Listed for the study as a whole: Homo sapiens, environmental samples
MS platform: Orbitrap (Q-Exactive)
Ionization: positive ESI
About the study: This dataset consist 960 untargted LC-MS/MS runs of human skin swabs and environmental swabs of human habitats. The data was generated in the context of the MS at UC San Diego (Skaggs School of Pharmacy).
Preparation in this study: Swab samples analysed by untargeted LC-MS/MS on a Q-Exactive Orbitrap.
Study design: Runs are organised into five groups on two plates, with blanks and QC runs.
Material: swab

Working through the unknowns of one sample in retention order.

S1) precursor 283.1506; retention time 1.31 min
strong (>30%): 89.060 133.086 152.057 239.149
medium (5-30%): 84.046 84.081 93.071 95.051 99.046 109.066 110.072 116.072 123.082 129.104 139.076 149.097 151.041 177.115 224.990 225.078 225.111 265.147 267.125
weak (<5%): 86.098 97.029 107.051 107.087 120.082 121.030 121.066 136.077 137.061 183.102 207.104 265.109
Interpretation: By mass alone: 133.086 C6H13O3+, 89.060 C4H9O2+, 84.081 C5H10N+.

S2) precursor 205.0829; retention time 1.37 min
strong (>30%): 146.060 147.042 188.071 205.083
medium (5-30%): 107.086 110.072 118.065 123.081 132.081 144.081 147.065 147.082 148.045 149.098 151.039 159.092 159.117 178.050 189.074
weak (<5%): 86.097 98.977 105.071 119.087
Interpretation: Best ion formula, uncertain: C10H14NaO3+. Much of the strong signal is not assigned to this ion.

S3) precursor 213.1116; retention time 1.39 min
strong (>30%): 107.086 [C8H11+] 151.075 [C9H11O2+ loss of C2H6O2] 153.091 [C9H13O2+ loss of C2H4O2] 169.086 [C9H13O3+ loss of C2H4O] 177.091 [C11H13O2+ loss of 2 H2O] 195.101 [C11H15O3+ loss of H2O] 213.110
medium (5-30%): 79.056 81.034 [C5H5O+] 81.070 [C6H9+] 83.050 [C5H7O+] 85.029 [C4H5O2+] 91.055 [C7H7+] 93.071 95.050 [C6H7O+] 97.065 [C6H9O+] 99.046 105.070 [C8H9+] 107.051 109.065 [C7H9O+] 111.045 [C6H7O2+] 111.082 121.101 [C9H13+ loss of C2H4O4] 123.081 [C8H11O+ loss of C3H6O3] 125.061 131.086 [C10H11+ loss of CH6O4] 133.101 [C10H13+ loss of CH4O4] 135.080 [C9H11O+ loss of C2H6O3] 137.060 [C8H9O2+ loss of C3H8O2] 141.055 [C7H9O3+ loss of C4H8O] 149.096 [C10H13O+ loss of CH2O2 + H2O] 151.039 [C8H7O3+ loss of C3H10O] 153.055 [C8H9O3+ loss of C3H8O] 169.052 170.090 196.105
Interpretation: The ion is C11H17O4+. A better scan would help confirm this.

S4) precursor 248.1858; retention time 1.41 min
strong (>30%): 85.065 [C5H9O+] 86.097 99.044 [C5H7O2+] 136.077 167.107 [C10H15O2+ loss of C2H11NO2] 185.117 [C10H17O3+ loss of C2H9NO] 195.102 222.076
medium (5-30%): 81.071 84.082 85.030 93.071 95.051 104.054 107.087 109.066 110.073 111.081 [C7H11O+] 121.103 122.029 123.082 124.088 125.097 [C8H13O+] 129.039 135.080 [C9H11O+] 139.114 141.056 149.096 [C10H13O+ loss of C2H13NO3] 151.077 153.093 161.098 162.057 168.113 175.121 204.066 213.115
Interpretation: Best ion formula, uncertain: C12H26NO4+.

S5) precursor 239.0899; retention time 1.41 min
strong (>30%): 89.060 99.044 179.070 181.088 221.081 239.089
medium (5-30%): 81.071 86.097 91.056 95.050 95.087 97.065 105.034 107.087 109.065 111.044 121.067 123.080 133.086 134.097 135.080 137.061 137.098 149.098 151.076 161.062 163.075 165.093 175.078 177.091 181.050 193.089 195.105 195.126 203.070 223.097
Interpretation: Precursor loses H2O to 221.081. By mass alone: 134.097 C9H12N+, 133.086 C6H13O3+, 123.080 C8H11O+, 111.044 C6H7O2+, 109.065 C7H9O+, 99.044 C5H7O2+, 97.065 C6H9O+, 95.050 C6H7O+, 89.060 C4H9O2+, 86.097 C5H12N+, 81.071 C6H9+. Candidate ion formulas, none certain: C6H16N4O4P+, score 0.48.

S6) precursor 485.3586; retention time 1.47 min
strong (>30%): 102.092 [C5H12NO+] 485.358 [C26H49N2O6+ precursor]
medium (5-30%): 84.081 [C5H10N+ tetrahydropyridinium (piperidine type)] 103.095 123.117 [C9H15+] 128.107 [C7H14NO+] 184.169 [C11H22NO+ (*C1CC(C)(C)N(CCO)C(C)(C)C1)] 302.196 [C15H28NO5+ (*OC(=O)CCC(=O)OC1CC(C)(C)N(CCO)C(C)(C)C1)]
Interpretation: [M+H]+ of C26H48N2O6, probably CC1(C)CC(OC(=O)CCC(=O)OC2CC(C)(C)N(CCO)C(C)(C)C2)CC(C)(C)N1CCO. Class: Piperidines.
Structure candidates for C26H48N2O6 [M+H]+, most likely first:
  CC1(C)CC(OC(=O)CCC(=O)OC2CC(C)(C)N(CCO)C(C)(C)C2)CC(C)(C)N1CCO, p=0.72
  CCON1C(C)(C)CC(OC(=O)CCC(=O)OC2CC(C)(C)N(OCC)C(C)(C)C2)CC1(C)C, p=0.04
  other, p=0.24

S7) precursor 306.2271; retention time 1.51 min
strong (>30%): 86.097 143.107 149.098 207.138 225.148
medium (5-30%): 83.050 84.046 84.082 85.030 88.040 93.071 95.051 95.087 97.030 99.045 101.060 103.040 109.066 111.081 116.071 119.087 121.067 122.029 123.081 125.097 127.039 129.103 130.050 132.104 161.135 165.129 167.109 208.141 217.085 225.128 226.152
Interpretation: Candidate ion formulas, none certain: C15H32NO5+, score 0.58. Under C15H32NO5+: fragment formulas: 225.148 C13H21O3+, 207.138 C13H19O2+, 143.107 C8H15O2+, 127.039 C6H7O3+, 125.097 C8H13O+, 123.081 C8H11O+, 111.081 C7H11O+, 103.040 C4H7O3+, 101.060 C5H9O2+, 99.045 C5H7O2+.

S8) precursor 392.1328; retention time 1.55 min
strong (>30%): 149.023 [C8H5O3+] 151.039 [C8H7O3+] 181.049 [C9H9O4+] 303.086 [C16H15O6+ loss of C3H7NO2]
medium (5-30%): 86.097 120.081 123.044 [C7H7O2+] 139.039 [C7H7O3+] 147.044 [C9H7O2+] 150.027 152.042 165.057 167.034 [C8H7O4+] 193.049 [C10H9O4+] 304.089
weak (<5%): 163.039 [C9H7O3+] 285.076 [C16H13O5+]
Interpretation: Likely formula C19H18O8 ([M+NH4]+, ion C19H22NO8+).

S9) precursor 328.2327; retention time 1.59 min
strong (>30%): 89.060 [C4H9O2+] 133.086 [C6H13O3+] 283.175 [C12H27O7+ loss of C2H7N]
medium (5-30%): 86.097 116.071 134.089 177.112 [C8H17O4+] 187.144 200.103 284.178 328.233 [C14H34NO7+ precursor]
weak (<5%): 90.063 195.123 [C8H19O5+]
Interpretation: [M+NH4]+ of C14H30O7; best candidate, uncertain: CCOCCOCCOCCOCCOCCOCCO.
Structure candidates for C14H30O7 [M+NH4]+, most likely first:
  CCOCCOCCOCCOCCOCCOCCO, p=0.60
  other, p=0.40

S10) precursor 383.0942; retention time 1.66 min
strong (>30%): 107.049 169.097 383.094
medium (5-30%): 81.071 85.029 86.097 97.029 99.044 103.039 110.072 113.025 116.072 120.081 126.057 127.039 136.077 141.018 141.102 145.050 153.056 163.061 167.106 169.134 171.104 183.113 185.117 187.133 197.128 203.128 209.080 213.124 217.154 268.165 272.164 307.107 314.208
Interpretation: By mass alone: 169.134 C9H17N2O+, 169.097 C8H13N2O2+, 163.061 C6H11O5+, 141.102 C7H13N2O+, 127.039 C6H7O3+, 120.081 C8H10N+, 107.049 C7H7O+, 103.039 C4H7O3+, 99.044 C5H7O2+, 97.029 C5H5O2+, 86.097 C5H12N+, 85.029 C4H5O2+. Candidate ion formulas, none certain: C12H19N2O12+, score 0.24.

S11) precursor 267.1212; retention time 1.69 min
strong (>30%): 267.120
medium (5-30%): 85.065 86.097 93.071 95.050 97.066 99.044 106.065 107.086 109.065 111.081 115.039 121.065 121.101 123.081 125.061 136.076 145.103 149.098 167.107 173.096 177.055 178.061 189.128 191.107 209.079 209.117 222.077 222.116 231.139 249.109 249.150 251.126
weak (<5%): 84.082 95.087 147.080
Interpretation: By mass alone: 136.076 C8H10NO+, 123.081 C8H11O+, 121.101 C9H13+, 121.065 C8H9O+, 115.039 C5H7O3+, 111.081 C7H11O+, 109.065 C7H9O+, 107.086 C8H11+, 106.065 C7H8N+, 99.044 C5H7O2+, 95.050 C6H7O+, 93.071 C7H9+, 86.097 C5H12N+, 85.065 C5H9O+.

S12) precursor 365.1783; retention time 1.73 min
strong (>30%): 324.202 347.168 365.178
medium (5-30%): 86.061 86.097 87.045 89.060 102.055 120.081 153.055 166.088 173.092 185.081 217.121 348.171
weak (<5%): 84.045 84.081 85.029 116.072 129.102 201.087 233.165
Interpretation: Precursor loses H2O to 347.168. By mass alone: 173.092 C7H13N2O3+, 120.081 C8H10N+, 102.055 C4H8NO2+, 89.060 C4H9O2+, 87.045 C4H7O2+, 86.097 C5H12N+, 86.061 C4H8NO+.

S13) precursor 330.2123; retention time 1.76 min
strong (>30%): 87.045 [C4H7O2+]
medium (5-30%): 88.048 116.071 [C5H10NO2+] 131.070 [C6H11O3+] 173.128 175.096 [C8H15O4+] 187.144 263.149 [C12H23O6+ loss of CH9NO2]
weak (<5%): 89.060 [C4H9O2+]
Interpretation: Best ion formula, uncertain: C13H32NO8+. Another ion of the same compound would help confirm this.

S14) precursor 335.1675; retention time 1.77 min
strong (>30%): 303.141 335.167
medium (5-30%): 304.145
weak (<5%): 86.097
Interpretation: Precursor loses CH4O to 303.141.

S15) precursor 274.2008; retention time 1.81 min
strong (>30%): 86.097 [C5H12N+] 95.050 [C6H7O+] 99.044 [C5H7O2+] 153.091 214.144 [C11H20NO3+ loss of C3H8O]
medium (5-30%): 95.086 [C7H11+] 97.066 101.060 [C5H9O2+] 107.086 [C8H11+] 109.065 [C7H9O+] 111.081 [C7H11O+] 115.087 116.035 [C4H6NO3+] 116.071 [C5H10NO2+] 120.081 [C8H10N+] 123.082 127.076 [C7H11O2+] 140.107 [C8H14NO+] 142.123 [C8H16NO+] 144.081 [C10H10N+] 149.096 [C10H13O+] 155.070 162.078 163.114 165.093 188.070 195.101 196.133 [C11H18NO2+ loss of C3H10O2] 205.100 211.133 [C12H19O3+ loss of C2H9NO] 221.118 223.132 239.127 241.107 258.170 [C13H24NO4+ loss of CH4] 274.202 [C14H28NO4+ precursor]
Interpretation: Best ion formula, uncertain: C14H28NO4+. A better scan would help confirm this.

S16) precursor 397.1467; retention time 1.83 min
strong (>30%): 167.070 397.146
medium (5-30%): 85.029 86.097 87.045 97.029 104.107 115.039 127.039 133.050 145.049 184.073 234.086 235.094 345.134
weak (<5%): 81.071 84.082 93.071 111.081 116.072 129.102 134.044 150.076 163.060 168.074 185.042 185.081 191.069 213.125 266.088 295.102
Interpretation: Precursor loses C6H10O5 to 235.094. By mass alone: 150.076 C5H12NO4+, 129.102 C6H13N2O+, 127.039 C6H7O3+, 115.039 C5H7O3+, 111.081 C7H11O+, 104.107 C5H14NO+, 97.029 C5H5O2+, 87.045 C4H7O2+, 86.097 C5H12N+, 85.029 C4H5O2+, 84.082 C5H10N+. Candidate ion formulas, none certain: C15H21N6O7+, score 0.38.
